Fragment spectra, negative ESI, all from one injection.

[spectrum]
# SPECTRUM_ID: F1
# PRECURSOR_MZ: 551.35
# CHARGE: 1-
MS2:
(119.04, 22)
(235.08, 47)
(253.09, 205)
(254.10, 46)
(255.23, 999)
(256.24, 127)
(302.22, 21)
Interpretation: Tentatively the lipid MGMG 16:0 (C25H48O9, [M+CH3COO]-). This ion alone may not settle the call. Estimated probability 0.62. Observed at 8.0 min.

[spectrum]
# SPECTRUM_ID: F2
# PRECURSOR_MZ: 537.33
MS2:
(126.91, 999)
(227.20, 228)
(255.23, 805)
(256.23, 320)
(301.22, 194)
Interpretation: Ion formula probably C26H49O11-. This ion alone may not settle the call. Observed at 8.0 min.

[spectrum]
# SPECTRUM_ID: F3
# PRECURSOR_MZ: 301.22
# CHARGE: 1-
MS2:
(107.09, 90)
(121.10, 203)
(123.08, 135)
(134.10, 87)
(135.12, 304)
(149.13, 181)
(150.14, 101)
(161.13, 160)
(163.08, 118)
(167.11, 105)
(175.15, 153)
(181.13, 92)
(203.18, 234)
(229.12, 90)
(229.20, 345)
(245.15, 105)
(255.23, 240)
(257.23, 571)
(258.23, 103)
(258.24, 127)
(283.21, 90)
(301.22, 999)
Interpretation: Composition C20H29O2-; not identified further. A better scan would help confirm this. Observed at 8.0 min.

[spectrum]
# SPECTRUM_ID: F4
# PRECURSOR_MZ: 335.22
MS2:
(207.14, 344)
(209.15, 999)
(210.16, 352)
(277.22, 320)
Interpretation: Ion formula probably C20H31O4-. This ion alone may not settle the call. Observed at 8.1 min.

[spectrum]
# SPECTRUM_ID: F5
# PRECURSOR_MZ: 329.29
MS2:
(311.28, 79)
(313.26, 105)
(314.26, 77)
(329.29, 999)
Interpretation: Ion formula probably C20H39O3-. The selected precursor is its M+2 isotope peak. Observed at 8.2 min.

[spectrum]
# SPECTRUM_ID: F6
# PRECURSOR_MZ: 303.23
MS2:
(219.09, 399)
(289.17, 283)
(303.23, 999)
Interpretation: Composition C20H31O2-; not identified further. A better scan would help confirm this. Observed at 8.3 min.

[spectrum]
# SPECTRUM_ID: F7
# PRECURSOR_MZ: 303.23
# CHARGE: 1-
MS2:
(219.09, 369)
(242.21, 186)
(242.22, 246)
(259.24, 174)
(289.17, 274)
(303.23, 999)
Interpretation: Composition C20H31O2-; not identified further. A better scan would help confirm this. Observed at 8.4 min.

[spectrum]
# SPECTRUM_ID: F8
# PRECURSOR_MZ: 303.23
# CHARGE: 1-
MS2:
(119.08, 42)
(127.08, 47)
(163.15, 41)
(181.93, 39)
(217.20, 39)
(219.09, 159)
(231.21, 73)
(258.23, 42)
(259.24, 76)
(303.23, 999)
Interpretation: Composition C20H31O2-; not identified further. A better scan would help confirm this. Observed at 8.4 min.

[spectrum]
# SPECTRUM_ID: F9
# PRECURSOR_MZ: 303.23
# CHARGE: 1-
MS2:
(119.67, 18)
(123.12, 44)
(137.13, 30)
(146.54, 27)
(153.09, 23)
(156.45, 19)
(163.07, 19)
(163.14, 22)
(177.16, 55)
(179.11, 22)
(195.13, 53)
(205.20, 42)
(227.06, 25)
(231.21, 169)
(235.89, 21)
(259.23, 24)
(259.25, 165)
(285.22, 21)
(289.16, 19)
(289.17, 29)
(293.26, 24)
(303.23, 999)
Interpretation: Ion formula probably C20H31O2-. A better scan would help confirm this. Observed at 8.4 min.

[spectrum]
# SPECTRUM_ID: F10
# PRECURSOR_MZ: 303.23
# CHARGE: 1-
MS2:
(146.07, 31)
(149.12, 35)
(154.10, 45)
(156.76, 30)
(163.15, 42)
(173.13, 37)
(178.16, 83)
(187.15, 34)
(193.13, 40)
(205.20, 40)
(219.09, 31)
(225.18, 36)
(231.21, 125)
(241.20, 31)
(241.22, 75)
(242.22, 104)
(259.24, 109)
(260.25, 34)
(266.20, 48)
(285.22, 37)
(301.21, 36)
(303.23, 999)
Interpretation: Composition C20H31O2-; not identified further. A better scan would help confirm this. Observed at 8.5 min.

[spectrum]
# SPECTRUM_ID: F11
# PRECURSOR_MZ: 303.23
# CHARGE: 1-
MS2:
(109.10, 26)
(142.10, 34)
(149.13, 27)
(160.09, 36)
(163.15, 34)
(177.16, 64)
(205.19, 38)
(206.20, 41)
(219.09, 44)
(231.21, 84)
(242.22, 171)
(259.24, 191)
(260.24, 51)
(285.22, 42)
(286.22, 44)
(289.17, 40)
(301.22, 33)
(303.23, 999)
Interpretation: Composition C20H31O2-; not identified further. A better scan would help confirm this. Observed at 8.5 min.

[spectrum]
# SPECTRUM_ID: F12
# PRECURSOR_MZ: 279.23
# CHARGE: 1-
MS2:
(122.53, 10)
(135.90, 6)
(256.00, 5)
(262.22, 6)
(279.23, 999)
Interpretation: Composition C18H31O2-; not identified further. A better scan would help confirm this. Observed at 8.6 min.

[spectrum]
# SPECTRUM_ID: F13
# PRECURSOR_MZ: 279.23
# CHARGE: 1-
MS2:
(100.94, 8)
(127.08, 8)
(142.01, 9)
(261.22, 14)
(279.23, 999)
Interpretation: Composition C18H31O2-; not identified further. A better scan would help confirm this. Observed at 8.6 min.

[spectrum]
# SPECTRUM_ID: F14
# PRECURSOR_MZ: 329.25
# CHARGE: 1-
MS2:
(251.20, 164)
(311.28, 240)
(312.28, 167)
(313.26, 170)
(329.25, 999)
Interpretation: Ion formula probably C22H33O2-. A better scan would help confirm this. Observed at 8.7 min.

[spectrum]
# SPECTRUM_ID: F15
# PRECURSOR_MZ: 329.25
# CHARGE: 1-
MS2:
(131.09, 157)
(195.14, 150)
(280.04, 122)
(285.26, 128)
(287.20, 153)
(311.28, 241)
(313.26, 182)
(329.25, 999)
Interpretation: Ion formula probably C22H33O2-. A better scan would help confirm this. Observed at 8.7 min.

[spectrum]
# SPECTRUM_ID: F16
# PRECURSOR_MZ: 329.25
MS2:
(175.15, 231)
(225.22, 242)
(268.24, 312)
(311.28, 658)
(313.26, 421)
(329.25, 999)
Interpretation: Ion formula probably C22H33O2-. A better scan would help confirm this. Observed at 8.7 min.

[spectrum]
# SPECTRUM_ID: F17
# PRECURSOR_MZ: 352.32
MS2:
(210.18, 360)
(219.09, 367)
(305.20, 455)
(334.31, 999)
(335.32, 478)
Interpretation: Composition C22H42NO2-; not identified further. A better scan would help confirm this. Observed at 8.8 min.

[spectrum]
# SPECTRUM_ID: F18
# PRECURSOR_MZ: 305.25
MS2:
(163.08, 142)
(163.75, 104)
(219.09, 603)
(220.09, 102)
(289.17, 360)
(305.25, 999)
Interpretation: Ion formula probably C20H33O2-. A better scan would help confirm this. The spectrum may be mixed. Observed at 8.8 min.

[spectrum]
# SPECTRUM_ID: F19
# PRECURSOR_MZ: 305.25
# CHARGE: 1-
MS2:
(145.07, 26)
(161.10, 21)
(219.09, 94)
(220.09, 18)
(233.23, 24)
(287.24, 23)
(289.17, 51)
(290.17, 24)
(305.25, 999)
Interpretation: Ion formula probably C20H33O2-. A better scan would help confirm this. Observed at 8.8 min.

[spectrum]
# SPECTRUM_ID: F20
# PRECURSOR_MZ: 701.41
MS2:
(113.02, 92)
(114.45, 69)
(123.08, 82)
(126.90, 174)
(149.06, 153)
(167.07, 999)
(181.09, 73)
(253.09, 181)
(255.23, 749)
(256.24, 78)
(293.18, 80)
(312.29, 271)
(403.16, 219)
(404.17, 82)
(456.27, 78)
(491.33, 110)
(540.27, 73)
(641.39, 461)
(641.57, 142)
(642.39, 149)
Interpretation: Composition C36H61O13-; not identified further. A better scan would help confirm this. Estimated probability 0.92. Observed at 8.9 min.

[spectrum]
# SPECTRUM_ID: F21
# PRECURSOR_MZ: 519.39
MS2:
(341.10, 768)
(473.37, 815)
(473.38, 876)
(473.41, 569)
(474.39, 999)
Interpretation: Composition C28H55O8-; not identified further. A better scan would help confirm this. Observed at 8.9 min.

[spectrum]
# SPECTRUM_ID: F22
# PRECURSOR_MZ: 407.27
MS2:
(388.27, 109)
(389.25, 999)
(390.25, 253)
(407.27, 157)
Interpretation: Ion formula probably C20H39O8-. A better scan would help confirm this. Estimated probability 0.79. Observed at 8.9 min.

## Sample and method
Sample origin: Asparagopsis taxiformis
Acquired on: Bruker timsTOF
Run details: material: gametophyte thalli; sampling year: 2023; time: Winter; temp: 17
Project: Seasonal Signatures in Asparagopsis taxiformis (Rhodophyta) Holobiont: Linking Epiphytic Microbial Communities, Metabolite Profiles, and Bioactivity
